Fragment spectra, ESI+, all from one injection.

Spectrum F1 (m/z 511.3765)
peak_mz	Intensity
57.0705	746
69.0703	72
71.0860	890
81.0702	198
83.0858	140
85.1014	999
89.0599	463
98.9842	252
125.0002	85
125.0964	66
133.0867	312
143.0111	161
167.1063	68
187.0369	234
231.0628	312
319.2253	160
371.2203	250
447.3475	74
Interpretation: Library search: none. Ranked ion formulas (unconfirmed): C26H56O7P+, score 0.39. Small ions: 133.0867 C6H13O3+, 125.0964 C8H13O+, 89.0599 C4H9O2+, 85.1014 C6H13+, 83.0858 C6H11+, 81.0702 C6H9+, 71.0860 C5H11+, 69.0703 C5H9+, 57.0705 C4H9+. Retention 504 s.

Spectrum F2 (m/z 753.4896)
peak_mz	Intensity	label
71.0860	90	C5H11+
81.0707	63	C6H9+
89.0596	83	C4H9O2+
103.9452	64
133.0865	132	C6H13O3+
146.9821	91	C2H5NaO4P+
180.1963	66
279.0606	386	C8H17NaO7P+
285.3497	69
299.3351	69
323.0859	568
339.2519	108	C18H36NaO4+
357.2624	999	C18H38NaO5+
367.1146	109
401.2889	965
614.4509	72
710.2078	71
753.4841	345	precursor
Interpretation: Ion formula probably C36H75NaO12P+. Estimated probability 0.51. Retention 508 s.
Candidates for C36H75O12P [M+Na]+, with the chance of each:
- 16% CCCCCCCCCCOCCOCCOCCOCCOP(=O)(O)OCCOCCOCCOCCOCCCCCCCCCC
- 84% other

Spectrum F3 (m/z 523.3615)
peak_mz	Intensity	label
57.0704	84	C4H9+
59.0496	70	C3H7O+
67.0546	25	C5H7+
71.0859	73	C5H11+
81.0702	64	C6H9+
83.0857	30	C6H11+
85.1015	35	C6H13+
89.0598	34
95.0856	65	C7H11+
97.0651	22	C6H9O+
97.1015	35	C7H13+
109.1014	25	C8H13+
133.0861	21
211.0947	343	C9H16NaO4+
263.0563	34
267.1216	35	C12H20NaO5+
313.2737	101	C19H37O3+
523.3619	999	precursor
Interpretation: Ion formula probably C28H52NaO7+. Retention 505 s.

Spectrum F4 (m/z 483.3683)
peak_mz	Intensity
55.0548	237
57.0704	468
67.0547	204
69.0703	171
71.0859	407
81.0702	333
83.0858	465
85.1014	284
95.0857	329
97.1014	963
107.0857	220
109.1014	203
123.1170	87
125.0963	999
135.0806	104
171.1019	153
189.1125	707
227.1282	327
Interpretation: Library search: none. Ranked ion formulas (unconfirmed): C28H51O6+, score 0.90. If right, neutral C28H50O6, [M+H]+. Under C28H51O6+: fragments: 227.1282 C12H19O4+, 189.1125 C9H17O4+, 171.1019 C9H15O3+, 135.0806 C9H11O+, 125.0963 C8H13O+, 123.1170 C9H15+, 109.1014 C8H13+, 107.0857 C8H11+, 97.1014 C7H13+, 95.0857 C7H11+, 85.1014 C6H13+, 83.0858 C6H11+, 81.0702 C6H9+, 71.0859 C5H11+, 69.0703 C5H9+, 67.0547 C5H7+, 57.0704 C4H9+, 55.0548 C4H7+. Retention 510 s.

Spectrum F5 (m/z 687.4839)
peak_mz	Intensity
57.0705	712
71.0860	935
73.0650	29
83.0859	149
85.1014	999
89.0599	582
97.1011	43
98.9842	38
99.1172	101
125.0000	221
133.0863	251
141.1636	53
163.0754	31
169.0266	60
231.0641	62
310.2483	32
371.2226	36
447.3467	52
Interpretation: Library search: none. Formula: undetermined. Small ions: 141.1636 C10H21+, 133.0863 C6H13O3+, 99.1172 C7H15+, 89.0599 C4H9O2+, 85.1014 C6H13+, 83.0859 C6H11+, 71.0860 C5H11+, 57.0705 C4H9+. Retention 509 s.

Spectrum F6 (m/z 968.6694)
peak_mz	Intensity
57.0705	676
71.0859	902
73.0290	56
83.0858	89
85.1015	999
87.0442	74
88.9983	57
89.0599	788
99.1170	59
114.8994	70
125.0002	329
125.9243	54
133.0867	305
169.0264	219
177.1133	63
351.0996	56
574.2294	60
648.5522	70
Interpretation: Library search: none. Formula: undetermined. Small ions: 133.0867 C6H13O3+, 99.1170 C7H15+, 89.0599 C4H9O2+, 87.0442 C4H7O2+, 85.1015 C6H13+, 83.0858 C6H11+, 73.0290 C3H5O2+, 71.0859 C5H11+, 57.0705 C4H9+. Retention 504 s.

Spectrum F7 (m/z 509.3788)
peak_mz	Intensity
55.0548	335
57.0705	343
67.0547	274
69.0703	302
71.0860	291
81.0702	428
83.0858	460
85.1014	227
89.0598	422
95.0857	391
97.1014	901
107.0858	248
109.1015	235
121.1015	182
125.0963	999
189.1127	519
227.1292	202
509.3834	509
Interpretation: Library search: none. Formula: undetermined. Small ions: 125.0963 C8H13O+, 121.1015 C9H13+, 109.1015 C8H13+, 107.0858 C8H11+, 97.1014 C7H13+, 95.0857 C7H11+, 89.0598 C4H9O2+, 85.1014 C6H13+, 83.0858 C6H11+, 81.0702 C6H9+, 71.0860 C5H11+, 69.0703 C5H9+, 67.0547 C5H7+, 57.0705 C4H9+, 55.0548 C4H7+. Retention 513 s.

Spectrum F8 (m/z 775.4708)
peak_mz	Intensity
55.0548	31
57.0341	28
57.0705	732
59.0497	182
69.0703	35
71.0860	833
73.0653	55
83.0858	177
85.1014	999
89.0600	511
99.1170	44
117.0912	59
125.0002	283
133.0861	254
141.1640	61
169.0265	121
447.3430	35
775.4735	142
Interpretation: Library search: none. Formula: undetermined. Small ions: 141.1640 C10H21+, 133.0861 C6H13O3+, 117.0912 C6H13O2+, 89.0600 C4H9O2+, 85.1014 C6H13+, 83.0858 C6H11+, 73.0653 C4H9O+, 71.0860 C5H11+, 59.0497 C3H7O+, 57.0705 C4H9+. Retention 506 s.

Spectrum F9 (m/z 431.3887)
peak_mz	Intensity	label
57.0704	453	C4H9+
69.0702	390	C5H9+
71.0859	426	C5H11+
81.0703	423	C6H9+
83.0857	336	C6H11+
85.1015	456	C6H13+
95.0857	629	C7H11+
97.1014	314	C7H13+
107.0856	359	C8H11+
109.1014	399	C8H13+
111.1169	328	C8H15+
121.1015	336	C9H13+
133.1013	394	C10H13+
145.1021	354	C11H13+
147.1169	308	C11H15+
159.1171	390	C12H15+
395.3683	499	C29H47+ loss of 2 H2O
413.3806	999
Interpretation: Likely formula C29H50O2 ([M+H]+, ion C29H51O2+). Class: Steroids and steroid derivatives. Estimated probability 0.94. Retention 515 s.
Candidates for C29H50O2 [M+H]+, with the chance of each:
- 19% Stigmast-4-ene-3,6-diol, CCC(CCC(C)C1CCC2C3CC(O)C4=CC(O)CCC4(C)C3CCC12C)C(C)C
- 4% CCC(CCC(C)C1CCC2C3CC4OC45CC(O)CCC5(C)C3CCC12C)C(C)C
- 4% 24-Ethylcholest-14-ene-3,16-diol, CCC(CCC(C)C1C(O)C=C2C3CCC4CC(O)CCC4(C)C3CCC21C)C(C)C
- 73% other

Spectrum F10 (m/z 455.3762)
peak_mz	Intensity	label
55.0548	263	C4H7+
57.0705	343	C4H9+
67.0547	151	C5H7+
71.0496	846	C4H7O+
71.0859	218	C5H11+
81.0702	258	C6H9+
83.0858	274	C6H11+
85.1014	155	C6H13+
95.0857	355	C7H11+
97.1014	398	C7H13+
109.1013	195	C8H13+
125.0964	358	C8H13O+
151.0757	743	C9H11O2+
195.0655	342
223.0607	289
251.0554	999
269.0659	569
455.3770	302	precursor
Interpretation: Ion formula probably C27H51O5+. Estimated probability 0.88. Retention 509 s.

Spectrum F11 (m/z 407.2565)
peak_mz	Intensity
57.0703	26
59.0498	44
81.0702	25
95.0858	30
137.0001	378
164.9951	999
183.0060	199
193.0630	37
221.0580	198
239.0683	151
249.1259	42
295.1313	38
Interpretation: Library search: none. Ranked ion formulas (unconfirmed): C20H40O6P+, score 0.53. If right, neutral C20H39O6P, [M+H]+. Under C20H40O6P+: fragment formulas: 249.1259 C11H22O4P+, 239.0683 C8H16O6P+, 221.0580 C8H14O5P+, 183.0060 C4H8O6P+, 164.9951 C4H6O5P+, 137.0001 C3H6O4P+, 59.0498 C3H7O+. Retention 504 s.

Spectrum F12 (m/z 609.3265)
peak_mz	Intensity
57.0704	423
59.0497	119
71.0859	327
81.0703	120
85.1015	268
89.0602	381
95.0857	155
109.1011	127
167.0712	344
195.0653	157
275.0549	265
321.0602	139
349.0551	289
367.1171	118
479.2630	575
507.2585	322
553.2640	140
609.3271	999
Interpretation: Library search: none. Ranked ion formulas (unconfirmed): C32H49O11+, score 0.65. If right, neutral C32H48O11, [M+H]+. Under C32H49O11+: assigned ions: 553.2640 C28H41O11+, 507.2585 C27H39O9+, 479.2630 C26H39O8+, 321.0602 C15H13O8+, 275.0549 C14H11O6+, 195.0653 C10H11O4+, 167.0712 C9H11O3+, 109.1011 C8H13+, 95.0857 C7H11+, 89.0602 C4H9O2+, 85.1015 C6H13+, 81.0703 C6H9+, 71.0859 C5H11+, 59.0497 C3H7O+, 57.0704 C4H9+. Mass differences fit C4H8 to 553.2640. Retention 509 s.

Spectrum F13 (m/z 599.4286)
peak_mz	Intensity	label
57.0705	765	C4H9+
59.0498	360	C3H7O+
71.0859	936	C5H11+
81.0702	60	C6H9+
83.0858	146	C6H11+
85.1014	999	C6H13+
86.1047	46
89.0599	586	C4H9O2+
98.9844	65	H4O4P+
99.1169	67	C7H15+
101.0600	510	C5H9O2+
117.0912	124	C6H13O2+
125.0003	213	C2H6O4P+
133.0863	231	C6H13O3+
169.0264	116	C4H10O5P+
187.0366	57	C4H12O6P+
327.1951	43
447.3492	96	C28H47O4+
Interpretation: Likely formula C30H63O9P ([M+H]+, ion C30H64O9P+). Estimated probability 0.79. Retention 506 s.

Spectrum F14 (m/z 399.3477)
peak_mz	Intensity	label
57.0705	151	C4H9+
67.0548	93	C5H7+
69.0703	295	C5H9+
71.0495	29
71.0859	126	C5H11+
79.0544	37
81.0702	104	C6H9+
83.0859	65	C6H11+
85.0651	97	C5H9O+
85.1014	70	C6H13+
95.0857	139	C7H11+
97.0650	999	C6H9O+
97.1014	84	C7H13+
109.1013	109	C8H13+
111.1171	36
115.0757	302	C6H11O2+
123.1169	37
137.1325	27
Interpretation: Likely formula C24H46O4 ([M+H]+, ion C24H47O4+). Estimated probability 0.85. Retention 506 s.

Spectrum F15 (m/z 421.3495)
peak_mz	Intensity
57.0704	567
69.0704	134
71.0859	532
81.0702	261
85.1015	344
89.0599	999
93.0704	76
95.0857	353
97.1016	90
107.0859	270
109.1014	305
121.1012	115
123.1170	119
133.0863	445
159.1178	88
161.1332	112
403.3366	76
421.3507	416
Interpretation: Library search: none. Formula: undetermined. Small ions: 161.1332 C12H17+, 159.1178 C12H15+, 133.0863 C6H13O3+, 123.1170 C9H15+, 121.1012 C9H13+, 109.1014 C8H13+, 107.0859 C8H11+, 97.1016 C7H13+, 95.0857 C7H11+, 93.0704 C7H9+, 89.0599 C4H9O2+, 85.1015 C6H13+, 81.0702 C6H9+, 71.0859 C5H11+, 69.0704 C5H9+, 57.0704 C4H9+. Retention 515 s.

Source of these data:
Species: Homo sapiens
Mass spectrometer: Q Exactive
Swab type: S2
Method: C18 RP-UHPLC Q Exactive positive
Extract: 90% methanol
Material: feces
Dataset: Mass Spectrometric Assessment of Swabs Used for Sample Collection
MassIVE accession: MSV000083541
